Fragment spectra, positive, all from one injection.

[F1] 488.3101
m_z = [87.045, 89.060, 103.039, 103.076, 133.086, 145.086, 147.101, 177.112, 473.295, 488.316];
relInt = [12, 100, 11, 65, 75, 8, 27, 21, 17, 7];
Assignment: Small ions: 103.076 C5H11O2+, 103.039 C4H7O3+, 89.060 C4H9O2+, 87.045 C4H7O2+. Often a marker: 89.060 (polyethylene glycol unit); isomers are possible. Ranked ion formulas (unconfirmed): C23H48NNaO6P+ (score 0.21, explains 77%). RT = 149 s

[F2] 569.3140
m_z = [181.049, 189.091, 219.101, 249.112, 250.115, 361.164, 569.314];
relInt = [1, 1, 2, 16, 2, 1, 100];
ion = ["C9H9O4+", "C12H13O2+", "C13H15O3+", "C14H17O4+", "", "", "C24H50NaO13+ precursor"]
Assignment: Likely dodecaethylene glycol, OCCOCCOCCOCCOCCOCCOCCOCCOCCOCCOCCOCCO (C24H50O13, [M+Na]+). Likely class: Organooxygen compounds. Another ion of the same compound would help confirm this. RT = 151 s

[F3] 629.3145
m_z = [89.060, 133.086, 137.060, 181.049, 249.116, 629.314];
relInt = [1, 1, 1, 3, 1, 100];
ion = ["C4H9O2+", "", "C8H9O2+", "C9H9O4+", "", "C26H54KO14+ precursor"]
Assignment: Likely HO-PEG13-OH, OCCOCCOCCOCCOCCOCCOCCOCCOCCOCCOCCOCCOCCO (C26H54O14, [M+K]+). Likely class: Organooxygen compounds. Another ion of the same compound would help confirm this. RT = 151 s

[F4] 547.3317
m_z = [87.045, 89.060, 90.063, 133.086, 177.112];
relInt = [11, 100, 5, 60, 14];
ion = ["C4H7O2+", "C4H9O2+", "", "", ""]
Assignment: Likely dodecaethylene glycol, OCCOCCOCCOCCOCCOCCOCCOCCOCCOCCOCCOCCO (C24H50O13, [M+H]+). Likely class: Organooxygen compounds. RT = 151 s.
Candidates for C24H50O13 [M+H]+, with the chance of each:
- dodecaethylene glycol, OCCOCCOCCOCCOCCOCCOCCOCCOCCOCCOCCOCCO, p=84%
- other, p=16%

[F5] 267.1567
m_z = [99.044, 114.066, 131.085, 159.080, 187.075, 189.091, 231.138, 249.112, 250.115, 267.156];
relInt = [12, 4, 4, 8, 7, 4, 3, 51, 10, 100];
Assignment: Ion formula C13H24NaO4+; adduct and structure open. Another ion of the same compound would help confirm this. RT = 151 s

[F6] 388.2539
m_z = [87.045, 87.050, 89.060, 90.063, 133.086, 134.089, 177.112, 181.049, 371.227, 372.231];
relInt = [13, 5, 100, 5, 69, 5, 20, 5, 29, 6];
ion = ["C4H7O2+", "", "C4H9O2+", "", "", "", "", "C9H9O4+", "C16H35O9+", ""]
Assignment: Likely Octaethylene glycol, OCCOCCOCCOCCOCCOCCOCCOCCO (C16H34O9, [M+NH4]+). Likely class: Organooxygen compounds. RT = 153 s.
Candidates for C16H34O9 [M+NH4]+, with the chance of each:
- Octaethylene glycol, OCCOCCOCCOCCOCCOCCOCCOCCO, p=88%
- other, p=12%

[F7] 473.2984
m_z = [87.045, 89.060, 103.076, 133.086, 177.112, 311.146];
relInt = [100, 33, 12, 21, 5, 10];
ion = ["C4H7O2+", "C4H9O2+", "C5H11O2+", "", "", ""]
Assignment: [M+H]+ of C21H44O11; best candidate, uncertain: COCCOCCOCCOCCOCCOCCOCCOCCOCCOCCO. RT = 153 s.
Candidates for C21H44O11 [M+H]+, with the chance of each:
- COCCOCCOCCOCCOCCOCCOCCOCCOCCOCCO, p=64%
- other, p=36%

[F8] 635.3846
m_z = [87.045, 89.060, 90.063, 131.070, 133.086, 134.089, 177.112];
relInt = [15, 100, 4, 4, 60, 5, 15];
ion = ["C4H7O2+", "C4H9O2+", "", "C6H11O3+", "", "", ""]
Assignment: Likely HO-PEG14-OH, OCCOCCOCCOCCOCCOCCOCCOCCOCCOCCOCCOCCOCCOCCO (C28H58O15, [M+H]+). Likely class: Organooxygen compounds. RT = 154 s.
Candidates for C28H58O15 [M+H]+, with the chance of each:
- HO-PEG14-OH, OCCOCCOCCOCCOCCOCCOCCOCCOCCOCCOCCOCCOCCOCCO, p=83%
- other, p=17%

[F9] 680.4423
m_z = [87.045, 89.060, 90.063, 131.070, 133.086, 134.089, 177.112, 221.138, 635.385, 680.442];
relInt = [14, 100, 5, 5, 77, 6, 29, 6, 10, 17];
ion = ["C4H7O2+", "C4H9O2+", "", "C6H11O3+", "", "", "", "C10H21O5+", "C28H59O15+", "C30H66NO15+ precursor"]
Assignment: Likely formula C30H62O15 ([M+NH4]+, ion C30H66NO15+). Likely class: Organooxygen compounds. RT = 154 s.
Candidates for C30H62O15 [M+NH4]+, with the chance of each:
- CCOCCOCCOCCOCCOCCOCCOCCOCCOCCOCCOCCOCCOCCOCCO, p=43%
- OCCOCCOCCOCCOCCOCCOCCCCOCCOCCOCCOCCOCCOCCOCCO, p=17%
- other, p=40%

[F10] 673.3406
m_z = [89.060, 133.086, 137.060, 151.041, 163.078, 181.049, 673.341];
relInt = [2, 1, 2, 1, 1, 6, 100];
ion = ["C4H9O2+", "", "C8H9O2+", "", "", "C9H9O4+", "C28H58KO15+ precursor"]
Assignment: Likely HO-PEG14-OH, OCCOCCOCCOCCOCCOCCOCCOCCOCCOCCOCCOCCOCCOCCO (C28H58O15, [M+K]+). Likely class: Organooxygen compounds. Another ion of the same compound would help confirm this. RT = 156 s

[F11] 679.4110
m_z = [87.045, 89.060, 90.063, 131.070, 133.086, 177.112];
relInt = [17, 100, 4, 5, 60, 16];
ion = ["C4H7O2+", "C4H9O2+", "", "C6H11O3+", "", ""]
Assignment: Likely HO-PEG15-OH, OCCOCCOCCOCCOCCOCCOCCOCCOCCOCCOCCOCCOCCOCCOCCO (C30H62O16, [M+H]+). Likely class: Organooxygen compounds. RT = 158 s.
Candidates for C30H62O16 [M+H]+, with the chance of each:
- HO-PEG15-OH, OCCOCCOCCOCCOCCOCCOCCOCCOCCOCCOCCOCCOCCOCCOCCO, p=86%
- other, p=14%

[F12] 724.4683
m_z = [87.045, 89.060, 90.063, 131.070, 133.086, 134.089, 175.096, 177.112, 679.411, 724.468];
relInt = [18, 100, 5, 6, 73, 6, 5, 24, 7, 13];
ion = ["C4H7O2+", "C4H9O2+", "", "C6H11O3+", "", "", "C8H15O4+", "", "C30H63O16+", "C32H70NO16+ precursor"]
Assignment: Tentative composition C32H70NO16+. RT = 159 s.
Candidates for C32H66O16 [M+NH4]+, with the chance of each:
- OCCOCCOCCOCCOCCOCCOCCOCCCCOCCOCCOCCOCCOCCOCCOCCO (in silico), p=11%
- CCOCCOCCOCCOCCOCCOCCOCCOCCOCCOCCOCCOCCOCCOCCOCCO, p=4%
- other, p=85%

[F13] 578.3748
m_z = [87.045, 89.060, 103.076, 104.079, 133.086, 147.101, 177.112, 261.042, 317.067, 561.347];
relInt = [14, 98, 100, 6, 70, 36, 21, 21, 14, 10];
ion = ["C4H7O2+", "C4H9O2+", "C5H11O2+", "", "", "C7H15O3+", "", "", "", "C25H53O13+"]
Assignment: [M+NH4]+ of C25H52O13; best candidate, uncertain: COCCOCCOCCOCCOCCOCCOCCOCCOCCOCCOCCOCCO. Likely class: Organooxygen compounds. RT = 160 s.
Candidates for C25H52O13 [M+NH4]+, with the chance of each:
- COCCOCCOCCOCCOCCOCCOCCOCCOCCOCCOCCOCCO, p=70%
- other, p=30%

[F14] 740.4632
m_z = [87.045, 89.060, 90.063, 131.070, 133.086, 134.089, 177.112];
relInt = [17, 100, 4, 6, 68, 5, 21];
ion = ["C4H7O2+", "C4H9O2+", "", "C6H11O3+", "", "", ""]
Assignment: Likely HO-PEG16-OH, OCCOCCOCCOCCOCCOCCOCCOCCOCCOCCOCCOCCOCCOCCOCCOCCO (C32H66O17, [M+NH4]+). Likely class: Organooxygen compounds. RT = 161 s.
Candidates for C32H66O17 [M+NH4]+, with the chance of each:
- HO-PEG16-OH, OCCOCCOCCOCCOCCOCCOCCOCCOCCOCCOCCOCCOCCOCCOCCOCCO, p=84%
- other, p=16%

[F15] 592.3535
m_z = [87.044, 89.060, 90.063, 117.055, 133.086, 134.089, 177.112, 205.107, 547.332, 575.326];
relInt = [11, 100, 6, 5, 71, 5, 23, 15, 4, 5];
ion = ["C4H7O2+", "C4H9O2+", "", "C5H9O3+", "", "", "", "C9H17O5+", "C24H51O13+", "C25H51O14+"]
Assignment: Likely formula C25H50O14 ([M+NH4]+, ion C25H54NO14+). Likely class: Carboxylic acids and derivatives. RT = 162 s.
Candidates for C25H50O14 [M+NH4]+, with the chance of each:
- O=C(O)CCOCCOCCOCCOCCOCCOCCOCCOCCOCCOCCOCCO, p=13%
- O=COCCOCCOCCOCCOCCOCCOCCOCCOCCOCCOCCOCCO (in silico), p=12%
- COC(=O)COCCOCCOCCOCCOCCOCCOCCOCCOCCOCCOCCO, p=9%
- other, p=66%

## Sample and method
Source: Homo sapiens
Mass spectrometer: Q Exactive
Preparation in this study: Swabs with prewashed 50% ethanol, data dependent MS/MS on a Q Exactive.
Material: skin or object surface swab
Extract: 50% ethanol swab
Dataset: MS Group 4 Person 4.1 through 4.4
